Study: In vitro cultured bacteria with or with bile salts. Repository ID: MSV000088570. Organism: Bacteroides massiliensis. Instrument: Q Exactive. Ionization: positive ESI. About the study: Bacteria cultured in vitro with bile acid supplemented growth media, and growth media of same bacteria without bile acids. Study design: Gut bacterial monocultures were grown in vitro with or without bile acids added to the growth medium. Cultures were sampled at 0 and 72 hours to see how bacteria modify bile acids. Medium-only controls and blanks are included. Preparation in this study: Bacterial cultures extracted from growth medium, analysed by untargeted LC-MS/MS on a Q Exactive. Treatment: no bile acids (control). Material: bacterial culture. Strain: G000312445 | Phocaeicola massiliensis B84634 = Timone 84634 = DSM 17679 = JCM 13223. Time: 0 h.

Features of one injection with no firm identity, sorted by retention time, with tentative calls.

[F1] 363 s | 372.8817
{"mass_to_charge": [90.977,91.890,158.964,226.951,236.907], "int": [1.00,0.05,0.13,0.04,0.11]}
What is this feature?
Reads as inorganic or metal-containing ion.

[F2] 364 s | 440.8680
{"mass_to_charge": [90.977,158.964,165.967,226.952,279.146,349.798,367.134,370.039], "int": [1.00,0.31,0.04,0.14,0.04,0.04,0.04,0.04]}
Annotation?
Reads as inorganic or metal-containing ion.

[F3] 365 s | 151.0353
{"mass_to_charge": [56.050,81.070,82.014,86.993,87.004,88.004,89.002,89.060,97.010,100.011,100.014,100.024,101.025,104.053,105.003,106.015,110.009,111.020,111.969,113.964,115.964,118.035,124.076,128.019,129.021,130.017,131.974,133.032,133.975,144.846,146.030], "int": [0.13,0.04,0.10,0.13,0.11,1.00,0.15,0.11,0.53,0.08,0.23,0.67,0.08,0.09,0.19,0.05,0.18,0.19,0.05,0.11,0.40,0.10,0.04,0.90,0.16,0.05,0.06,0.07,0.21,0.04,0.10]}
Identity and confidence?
Reads as magnesium adduct ion (MgC5H7N2O2+). A better scan would help confirm this.

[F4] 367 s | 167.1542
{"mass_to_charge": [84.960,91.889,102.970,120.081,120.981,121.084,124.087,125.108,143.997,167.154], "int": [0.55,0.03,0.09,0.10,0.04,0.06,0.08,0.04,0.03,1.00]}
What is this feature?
Ion formula probably C10H19N2+. The call may need more than this one scan.

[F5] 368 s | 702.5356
{"mass_to_charge": [50.045,87.044,89.060,94.966,104.857,133.086,136.877,146.077,158.964,177.112,203.258,226.952,369.823,490.343,573.447,639.079,660.224], "int": [0.05,0.08,1.00,0.07,0.07,0.37,0.07,0.06,0.09,0.19,0.07,0.07,0.08,0.07,0.08,0.07,0.07], "ion": ["","C4H7O2+","C4H9O2+","","","C6H13O3+","","","","C8H17O4+","","","","","","",""]}
Identity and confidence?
Ion formula probably C35H76NO12+. The call may need more than this one scan.
Possible structures for C35H72O12 [M+NH4]+ (probability): CCCCCCCCCCCCCOCCOCCOCCOCCOCCOCCOCCOCCOCCOCCOCCO, p=21%; CC(C)CCCCCCCCCCOCCOCCOCCOCCOCCOCCOCCOCCOCCOCCOCCO, p=4%; something else, p=75%

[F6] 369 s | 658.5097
{"mass_to_charge": [87.044,89.060,90.063,131.070,133.086,134.869,153.803,157.835,177.112,204.239,503.709], "int": [0.05,1.00,0.05,0.06,0.57,0.04,0.04,0.04,0.11,0.04,0.05], "ion": ["C4H7O2+","C4H9O2+","","C6H11O3+","C6H13O3+","","","","C8H17O4+","",""]}
Annotation?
Ion C33H72NO11+, likely [M+NH4]+ of C33H68O11; structure open. Class: Organooxygen compounds.
Possible structures for C33H68O11 [M+NH4]+ (probability): C13-Alcohol-10-ethoxylate, CCCCCCCCCCCCCOCCOCCOCCOCCOCCOCCOCCOCCOCCOCCO, p=23%; CCCCCCCCCCCC(C)OCCOCCOCCOCCOCCOCCOCCOCCOCCOCCO, p=20%; CC(C)CCCCCCCCCCOCCOCCOCCOCCOCCOCCOCCOCCOCCOCCO, p=5%; something else, p=52%

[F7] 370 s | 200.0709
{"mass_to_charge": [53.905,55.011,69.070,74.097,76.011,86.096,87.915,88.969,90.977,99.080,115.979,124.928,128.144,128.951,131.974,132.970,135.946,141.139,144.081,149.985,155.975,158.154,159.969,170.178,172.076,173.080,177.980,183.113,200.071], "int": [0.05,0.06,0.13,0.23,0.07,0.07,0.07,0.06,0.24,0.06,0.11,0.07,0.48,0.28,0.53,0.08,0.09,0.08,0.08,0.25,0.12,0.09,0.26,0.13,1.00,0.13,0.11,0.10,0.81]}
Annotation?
Ion formula probably C12H10NO2+. The call may need more than this one scan. Some main peaks are unassigned, so the spectrum may be mixed.

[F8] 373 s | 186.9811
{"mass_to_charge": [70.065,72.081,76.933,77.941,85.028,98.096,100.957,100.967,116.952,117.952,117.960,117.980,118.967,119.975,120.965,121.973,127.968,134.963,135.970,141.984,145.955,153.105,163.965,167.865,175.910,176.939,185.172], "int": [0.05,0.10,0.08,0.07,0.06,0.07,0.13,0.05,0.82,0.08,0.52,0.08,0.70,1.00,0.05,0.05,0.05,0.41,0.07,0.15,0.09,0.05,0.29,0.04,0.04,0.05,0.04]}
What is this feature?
Reads as inorganic or metal-containing ion.

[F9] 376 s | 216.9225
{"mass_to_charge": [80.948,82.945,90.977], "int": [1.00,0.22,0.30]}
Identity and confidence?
Reads as salt cluster ion (C2O2ClF3Na3+).

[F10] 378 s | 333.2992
{"mass_to_charge": [66.930,71.086,89.060,90.977,94.076,107.070,128.954,133.086,139.137,144.988,151.097,152.101,184.889,219.803,232.241,277.810], "int": [0.06,0.07,1.00,0.12,0.06,0.12,0.13,0.10,0.06,0.06,0.62,0.07,0.16,0.07,0.07,0.07], "ion": ["","C5H11+","","","","C4H11O3+","","","","","C6H15O4+","","","","",""]}
What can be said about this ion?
[M+H]+ of C19H40O4; a weak lead is 2-[2-(2-tridecoxyethoxy)ethoxy]ethanol, CCCCCCCCCCCCCOCCOCCOCCO or something close to it. Class: Organooxygen compounds.
Possible structures for C19H40O4 [M+H]+ (probability): 2-[2-(2-tridecoxyethoxy)ethoxy]ethanol, CCCCCCCCCCCCCOCCOCCOCCO, p=68%; something else, p=32%

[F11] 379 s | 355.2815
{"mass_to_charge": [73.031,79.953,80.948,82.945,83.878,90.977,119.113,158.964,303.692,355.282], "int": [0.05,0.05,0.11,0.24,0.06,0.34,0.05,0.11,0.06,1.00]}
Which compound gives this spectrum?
Ion formula probably C19H40NaO4+. Another ion of the same compound would help confirm this.

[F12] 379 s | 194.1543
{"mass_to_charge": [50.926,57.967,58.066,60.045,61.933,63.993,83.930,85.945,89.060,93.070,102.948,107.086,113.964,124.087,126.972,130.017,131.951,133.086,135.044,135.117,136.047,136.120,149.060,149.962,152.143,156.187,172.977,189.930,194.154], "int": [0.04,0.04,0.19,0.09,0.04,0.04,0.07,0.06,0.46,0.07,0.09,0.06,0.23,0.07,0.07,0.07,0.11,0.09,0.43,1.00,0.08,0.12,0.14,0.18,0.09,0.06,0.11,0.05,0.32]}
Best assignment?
Ion formula probably C12H20NO+. The call may need more than this one scan.

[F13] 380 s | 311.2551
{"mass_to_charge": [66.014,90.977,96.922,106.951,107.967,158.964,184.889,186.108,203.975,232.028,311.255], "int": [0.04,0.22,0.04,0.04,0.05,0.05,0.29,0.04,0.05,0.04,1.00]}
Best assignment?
Ion formula C17H36NaO3+; adduct and structure open. Another ion of the same compound would help confirm this.

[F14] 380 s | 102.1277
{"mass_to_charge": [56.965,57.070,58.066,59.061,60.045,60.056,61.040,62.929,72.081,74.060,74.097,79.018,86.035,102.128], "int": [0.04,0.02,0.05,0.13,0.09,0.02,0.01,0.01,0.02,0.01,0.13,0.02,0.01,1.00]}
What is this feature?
Ion C6H16N+, likely [M+H]+ of C6H15N; structure open.

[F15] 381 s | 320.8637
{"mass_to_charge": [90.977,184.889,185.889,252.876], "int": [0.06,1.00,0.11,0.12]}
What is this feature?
Reads as inorganic or metal-containing ion.
